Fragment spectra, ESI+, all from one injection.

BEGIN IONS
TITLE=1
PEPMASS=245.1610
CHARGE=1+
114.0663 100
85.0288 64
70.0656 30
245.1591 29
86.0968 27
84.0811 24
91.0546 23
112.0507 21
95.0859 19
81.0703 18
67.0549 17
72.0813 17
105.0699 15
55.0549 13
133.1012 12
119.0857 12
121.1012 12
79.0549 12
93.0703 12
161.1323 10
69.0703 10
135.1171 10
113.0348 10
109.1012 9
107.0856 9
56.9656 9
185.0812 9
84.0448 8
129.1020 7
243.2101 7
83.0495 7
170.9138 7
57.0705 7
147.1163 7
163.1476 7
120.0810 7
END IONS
Ranked ion formulas (unconfirmed): C10H21N4O3+ (96% of fragment height). If right, neutral C10H20N4O3, [M+H]+. Assuming C10H21N4O3+: peaks explained: 129.1020 C6H13N2O+, 120.0810 C8H10N+, 114.0663 C4H8N3O+, 113.0348 C4H5N2O2+, 112.0507 C4H6N3O+, 109.1012 C8H13+, 107.0856 C8H11+, 105.0699 C8H9+, 95.0859 C7H11+, 93.0703 C7H9+, 91.0546 C7H7+, 86.0968 C5H12N+, 85.0288 C4H5O2+, 84.0811 C5H10N+, 84.0448 C4H6NO+, 83.0495 C5H7O+, 81.0703 C6H9+, 79.0549 C6H7+, 72.0813 C4H10N+, 70.0656 C4H8N+, 69.0703 C5H9+, 67.0549 C5H7+, 57.0705 C4H9+, 55.0549 C4H7+. Observed at 1.9 min.

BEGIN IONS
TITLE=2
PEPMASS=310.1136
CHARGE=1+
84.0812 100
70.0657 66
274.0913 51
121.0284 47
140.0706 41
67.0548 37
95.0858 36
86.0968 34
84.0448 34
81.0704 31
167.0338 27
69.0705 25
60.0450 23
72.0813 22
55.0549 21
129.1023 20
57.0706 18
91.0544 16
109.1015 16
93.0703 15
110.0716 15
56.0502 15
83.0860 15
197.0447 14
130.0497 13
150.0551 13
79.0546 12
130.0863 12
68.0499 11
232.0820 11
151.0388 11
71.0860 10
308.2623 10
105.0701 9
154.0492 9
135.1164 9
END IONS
[M+H]+ of C11H19NO9; best candidate, uncertain: N-acetylneuraminate, CC(=O)NC1C(O)CC(O)(C(=O)O)OC1C(O)C(O)CO. Observed at 1.9 min.
Chance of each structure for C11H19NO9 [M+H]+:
- 0.66 N-acetylneuraminate, CC(=O)NC1C(O)CC(O)(C(=O)O)OC1C(O)C(O)CO
- 0.09 Aceneuramic acid, CC(=O)NC(C(O)CC(=O)C(=O)O)C(O)C(O)C(O)CO
- 0.25 other
Peaks:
- 55.0549 = C4H7+
- 56.0502 = C3H6N+
- 57.0706 = C4H9+
- 60.0450 = C2H6NO+
- 67.0548 = C5H7+
- 68.0499 = C4H6N+
- 69.0705 = C5H9+
- 70.0657 = C4H8N+
- 71.0860 = C5H11+
- 72.0813 = C4H10N+
- 79.0546 = C6H7+
- 81.0704 = C6H9+
- 83.0860 = C6H11+
- 84.0448 = C4H6NO+
- 84.0812 = C5H10N+
- 86.0968 = C5H12N+
- 91.0544 = C7H7+
- 93.0703 = C7H9+
- 95.0858 = C7H11+
- 105.0701 = C8H9+
- 109.1015 = C8H13+
- 121.0284 = C7H5O2+
- 130.0497 = C5H8NO3+
- 130.0863 = C6H12NO2+
- 135.1164 = C10H15+
- 140.0706 = C7H10NO2+
- 150.0551 = C8H8NO2+
- 151.0388 = C8H7O3+
- 167.0338 = C8H7O4+
- 197.0447 = C9H9O5+
- 232.0820 = C9H14NO6+ loss of C2H6O3

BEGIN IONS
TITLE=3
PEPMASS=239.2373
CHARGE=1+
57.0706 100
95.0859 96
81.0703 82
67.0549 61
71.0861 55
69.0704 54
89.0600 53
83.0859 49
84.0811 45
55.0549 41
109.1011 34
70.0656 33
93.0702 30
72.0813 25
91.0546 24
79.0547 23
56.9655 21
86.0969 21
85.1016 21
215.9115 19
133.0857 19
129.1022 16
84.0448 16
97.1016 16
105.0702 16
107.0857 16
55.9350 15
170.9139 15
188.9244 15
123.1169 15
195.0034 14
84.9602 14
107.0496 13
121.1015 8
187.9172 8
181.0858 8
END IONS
By mass alone: 123.1169 C9H15+, 109.1011 C8H13+, 97.1016 C7H13+, 95.0859 C7H11+, 85.1016 C6H13+, 83.0859 C6H11+, 81.0703 C6H9+, 71.0861 C5H11+, 69.0704 C5H9+, 67.0549 C5H7+, 57.0706 C4H9+, 55.0549 C4H7+. Observed at 1.9 min.

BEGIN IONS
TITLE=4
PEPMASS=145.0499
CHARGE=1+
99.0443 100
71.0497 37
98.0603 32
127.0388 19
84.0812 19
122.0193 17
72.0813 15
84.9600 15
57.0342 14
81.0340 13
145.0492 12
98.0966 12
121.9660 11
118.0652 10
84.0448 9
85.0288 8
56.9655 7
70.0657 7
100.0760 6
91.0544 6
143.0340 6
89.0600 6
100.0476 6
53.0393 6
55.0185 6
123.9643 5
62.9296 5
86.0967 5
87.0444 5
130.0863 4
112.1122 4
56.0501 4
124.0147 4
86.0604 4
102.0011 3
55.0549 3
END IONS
Mass differences fit H2O to 127.0388, CH2O2 to 99.0443, CH2O2 + H2O to 81.0340, C2H2O3 to 71.0497. By mass alone: 99.0443 C5H7O2+, 91.0544 C7H7+, 89.0600 C4H9O2+, 85.0288 C4H5O2+, 84.0448 C4H6NO+, 81.0340 C5H5O+, 71.0497 C4H7O+, 57.0342 C3H5O+, 55.0185 C3H3O+, 53.0393 C4H5+. Observed at 1.9 min.

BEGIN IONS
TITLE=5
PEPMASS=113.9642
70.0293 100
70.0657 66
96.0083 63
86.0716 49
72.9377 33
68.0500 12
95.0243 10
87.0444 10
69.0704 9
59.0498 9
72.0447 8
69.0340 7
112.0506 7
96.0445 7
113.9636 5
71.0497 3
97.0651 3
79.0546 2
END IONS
No annotation. Observed at 1.9 min.

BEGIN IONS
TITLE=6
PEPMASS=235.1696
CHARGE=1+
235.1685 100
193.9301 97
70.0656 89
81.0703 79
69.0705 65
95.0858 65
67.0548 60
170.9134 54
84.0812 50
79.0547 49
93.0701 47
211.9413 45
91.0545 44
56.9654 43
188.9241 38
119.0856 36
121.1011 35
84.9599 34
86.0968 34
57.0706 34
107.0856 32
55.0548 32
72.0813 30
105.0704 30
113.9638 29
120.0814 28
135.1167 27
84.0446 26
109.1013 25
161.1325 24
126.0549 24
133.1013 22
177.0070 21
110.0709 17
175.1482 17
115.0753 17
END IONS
Mass differences fit C2H4O2 to 175.1482. By mass alone: 161.1325 C12H17+, 135.1167 C10H15+, 133.1013 C10H13+, 121.1011 C9H13+, 119.0856 C9H11+, 109.1013 C8H13+, 107.0856 C8H11+, 105.0704 C8H9+, 95.0858 C7H11+, 93.0701 C7H9+, 91.0545 C7H7+, 86.0968 C5H12N+, 84.0812 C5H10N+, 81.0703 C6H9+, 79.0547 C6H7+, 72.0813 C4H10N+, 70.0656 C4H8N+, 69.0705 C5H9+, 67.0548 C5H7+, 57.0706 C4H9+, 55.0548 C4H7+. Observed at 1.9 min.

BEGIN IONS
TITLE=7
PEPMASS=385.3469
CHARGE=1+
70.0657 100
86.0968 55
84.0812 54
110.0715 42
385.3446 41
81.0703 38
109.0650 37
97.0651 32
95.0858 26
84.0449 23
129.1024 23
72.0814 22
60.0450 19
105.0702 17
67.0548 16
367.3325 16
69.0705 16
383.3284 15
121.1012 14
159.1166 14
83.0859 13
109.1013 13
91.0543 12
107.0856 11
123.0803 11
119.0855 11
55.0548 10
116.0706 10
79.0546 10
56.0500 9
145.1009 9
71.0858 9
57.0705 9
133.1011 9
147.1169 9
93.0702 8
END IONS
By mass alone: 159.1166 C12H15+, 147.1169 C11H15+, 145.1009 C11H13+, 133.1011 C10H13+, 121.1012 C9H13+, 119.0855 C9H11+, 116.0706 C5H10NO2+, 110.0715 C5H8N3+, 109.1013 C8H13+, 109.0650 C7H9O+, 107.0856 C8H11+, 105.0702 C8H9+, 97.0651 C6H9O+, 95.0858 C7H11+, 93.0702 C7H9+, 91.0543 C7H7+, 86.0968 C5H12N+, 84.0812 C5H10N+, 84.0449 C4H6NO+, 83.0859 C6H11+, 81.0703 C6H9+, 79.0546 C6H7+, 72.0814 C4H10N+, 71.0858 C5H11+, 70.0657 C4H8N+, 69.0705 C5H9+, 67.0548 C5H7+, 60.0450 C2H6NO+, 57.0705 C4H9+, 56.0500 C3H6N+, 55.0548 C4H7+. Observed at 2.0 min.

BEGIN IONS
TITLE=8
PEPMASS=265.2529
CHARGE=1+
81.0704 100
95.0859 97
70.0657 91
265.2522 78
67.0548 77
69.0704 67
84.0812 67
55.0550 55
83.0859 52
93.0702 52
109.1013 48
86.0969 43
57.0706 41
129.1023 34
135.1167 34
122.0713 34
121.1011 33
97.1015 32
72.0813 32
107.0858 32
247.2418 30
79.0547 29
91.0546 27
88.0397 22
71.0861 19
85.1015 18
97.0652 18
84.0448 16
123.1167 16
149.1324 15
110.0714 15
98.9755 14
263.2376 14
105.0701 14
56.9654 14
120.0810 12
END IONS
Mass differences fit H2O to 247.2418. By mass alone: 149.1324 C11H17+, 135.1167 C10H15+, 123.1167 C9H15+, 121.1011 C9H13+, 109.1013 C8H13+, 107.0858 C8H11+, 97.1015 C7H13+, 97.0652 C6H9O+, 95.0859 C7H11+, 93.0702 C7H9+, 85.1015 C6H13+, 83.0859 C6H11+, 81.0704 C6H9+, 79.0547 C6H7+, 71.0861 C5H11+, 69.0704 C5H9+, 67.0548 C5H7+, 57.0706 C4H9+, 55.0550 C4H7+. Observed at 2.0 min.

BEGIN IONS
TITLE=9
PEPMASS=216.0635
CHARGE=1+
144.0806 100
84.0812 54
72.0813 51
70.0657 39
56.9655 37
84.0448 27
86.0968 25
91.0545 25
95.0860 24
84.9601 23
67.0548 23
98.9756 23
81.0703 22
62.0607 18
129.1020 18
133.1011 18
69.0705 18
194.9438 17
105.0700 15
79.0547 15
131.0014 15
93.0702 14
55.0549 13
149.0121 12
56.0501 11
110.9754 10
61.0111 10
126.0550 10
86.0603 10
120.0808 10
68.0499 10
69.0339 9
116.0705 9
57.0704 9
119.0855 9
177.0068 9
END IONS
Best ion formula, uncertain: C5H15NO6P+. The call may need more than this one scan. Observed at 2.0 min.
Peaks:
- 55.0549 = C4H7+
- 56.0501 = C3H6N+
- 57.0704 = C4H9+
- 62.0607 = C2H8NO+
- 67.0548 = C5H7+
- 68.0499 = C4H6N+
- 69.0339 = C4H5O+
- 69.0705 = C5H9+
- 70.0657 = C4H8N+
- 72.0813 = C4H10N+
- 84.0448 = C4H6NO+
- 84.0812 = C5H10N+
- 86.0603 = C4H8NO+
- 86.0968 = C5H12N+
- 116.0705 = C5H10NO2+ loss of H5O4P

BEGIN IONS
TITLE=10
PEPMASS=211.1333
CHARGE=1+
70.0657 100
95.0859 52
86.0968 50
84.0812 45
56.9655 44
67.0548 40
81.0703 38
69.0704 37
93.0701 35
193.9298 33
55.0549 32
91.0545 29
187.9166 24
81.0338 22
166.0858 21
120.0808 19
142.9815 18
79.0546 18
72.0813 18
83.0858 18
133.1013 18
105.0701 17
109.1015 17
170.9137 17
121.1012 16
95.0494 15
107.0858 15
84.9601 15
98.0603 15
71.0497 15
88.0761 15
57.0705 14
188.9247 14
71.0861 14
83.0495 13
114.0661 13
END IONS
By mass alone: 133.1013 C10H13+, 121.1012 C9H13+, 109.1015 C8H13+, 107.0858 C8H11+, 105.0701 C8H9+, 95.0859 C7H11+, 95.0494 C6H7O+, 93.0701 C7H9+, 91.0545 C7H7+, 88.0761 C4H10NO+, 86.0968 C5H12N+, 83.0858 C6H11+, 83.0495 C5H7O+, 81.0703 C6H9+, 81.0338 C5H5O+, 79.0546 C6H7+, 72.0813 C4H10N+, 71.0861 C5H11+, 71.0497 C4H7O+, 69.0704 C5H9+, 67.0548 C5H7+, 57.0705 C4H9+, 55.0549 C4H7+. Observed at 2.0 min.

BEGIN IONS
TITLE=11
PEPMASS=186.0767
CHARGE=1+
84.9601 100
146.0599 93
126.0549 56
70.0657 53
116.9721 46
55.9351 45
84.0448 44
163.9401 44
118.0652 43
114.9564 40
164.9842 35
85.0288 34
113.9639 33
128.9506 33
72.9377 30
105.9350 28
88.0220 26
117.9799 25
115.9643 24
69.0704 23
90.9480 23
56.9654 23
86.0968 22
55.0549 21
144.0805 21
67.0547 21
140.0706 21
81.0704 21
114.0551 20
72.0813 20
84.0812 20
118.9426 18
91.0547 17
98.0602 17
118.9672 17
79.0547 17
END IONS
Best ion formula, uncertain: C8H12NO4+. A better scan would help confirm this. Some main peaks are unassigned, so the spectrum may be mixed. Observed at 2.0 min.

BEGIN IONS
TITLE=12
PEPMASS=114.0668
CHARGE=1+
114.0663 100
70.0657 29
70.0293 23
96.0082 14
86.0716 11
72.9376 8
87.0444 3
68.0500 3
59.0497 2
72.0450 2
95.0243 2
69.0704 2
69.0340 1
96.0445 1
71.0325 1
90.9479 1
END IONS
Best ion formula, uncertain: C4H8N3O+. Observed at 2.0 min.

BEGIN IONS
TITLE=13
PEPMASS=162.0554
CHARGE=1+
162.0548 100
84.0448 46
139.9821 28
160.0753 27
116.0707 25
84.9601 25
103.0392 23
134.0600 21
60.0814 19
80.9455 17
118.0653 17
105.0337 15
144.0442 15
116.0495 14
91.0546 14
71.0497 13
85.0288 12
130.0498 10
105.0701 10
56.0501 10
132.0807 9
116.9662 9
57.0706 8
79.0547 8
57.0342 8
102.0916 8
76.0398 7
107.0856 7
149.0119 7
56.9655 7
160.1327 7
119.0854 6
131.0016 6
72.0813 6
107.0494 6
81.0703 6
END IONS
Best ion formula, uncertain: C9H8NO2+. Observed at 2.0 min.

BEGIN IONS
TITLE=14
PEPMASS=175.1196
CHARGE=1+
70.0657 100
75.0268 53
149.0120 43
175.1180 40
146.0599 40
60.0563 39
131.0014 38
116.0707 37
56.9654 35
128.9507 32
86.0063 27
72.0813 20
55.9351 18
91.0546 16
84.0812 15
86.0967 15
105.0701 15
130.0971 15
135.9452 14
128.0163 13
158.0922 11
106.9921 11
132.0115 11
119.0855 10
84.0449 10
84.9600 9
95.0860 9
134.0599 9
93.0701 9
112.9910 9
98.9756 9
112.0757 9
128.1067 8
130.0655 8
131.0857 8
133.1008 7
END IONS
[M+H]+ of C6H14N4O2; a weak lead is Arginine, NC(N)=NCCCC(N)C(=O)O or something close to it. Observed at 2.0 min.

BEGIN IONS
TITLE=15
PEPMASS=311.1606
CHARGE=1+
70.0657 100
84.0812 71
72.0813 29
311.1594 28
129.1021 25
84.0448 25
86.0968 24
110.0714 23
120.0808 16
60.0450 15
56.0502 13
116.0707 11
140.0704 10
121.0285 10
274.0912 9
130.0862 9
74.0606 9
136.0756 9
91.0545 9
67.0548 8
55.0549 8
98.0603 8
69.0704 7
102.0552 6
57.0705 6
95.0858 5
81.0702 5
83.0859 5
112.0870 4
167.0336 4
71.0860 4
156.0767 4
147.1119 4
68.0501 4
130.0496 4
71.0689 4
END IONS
Best ion formula, uncertain: C15H23N2O5+. The call may need more than this one scan. Observed at 2.0 min.
Peaks:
- 55.0549 = C4H7+
- 56.0502 = C3H6N+
- 57.0705 = C4H9+
- 60.0450 = C2H6NO+
- 67.0548 = C5H7+
- 69.0704 = C5H9+
- 70.0657 = C4H8N+
- 71.0860 = C5H11+
- 72.0813 = C4H10N+
- 74.0606 = C3H8NO+
- 81.0702 = C6H9+
- 83.0859 = C6H11+
- 84.0448 = C4H6NO+
- 84.0812 = C5H10N+
- 86.0968 = C5H12N+
- 91.0545 = C7H7+
- 95.0858 = C7H11+
- 98.0603 = C5H8NO+
- 102.0552 = C4H8NO2+
- 116.0707 = C5H10NO2+
- 120.0808 = C8H10N+
- 121.0285 = C7H5O2+
- 129.1021 = C6H13N2O+
- 130.0862 = C6H12NO2+
- 136.0756 = C8H10NO+
- 140.0704 = C7H10NO2+
- 167.0336 = C8H7O4+
- 311.1594 = precursor

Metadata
Organism or sample type: Mus musculus
MS platform: Q Exactive Plus
Preparation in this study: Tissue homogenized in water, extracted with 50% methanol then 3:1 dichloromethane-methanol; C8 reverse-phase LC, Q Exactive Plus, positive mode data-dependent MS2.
Sample: time: 10 days of treatment; intestine segment position: C; material: large intestine tissue; treatment: benznidazole; health: acute Chagas disease (T. cruzi infected)
Project: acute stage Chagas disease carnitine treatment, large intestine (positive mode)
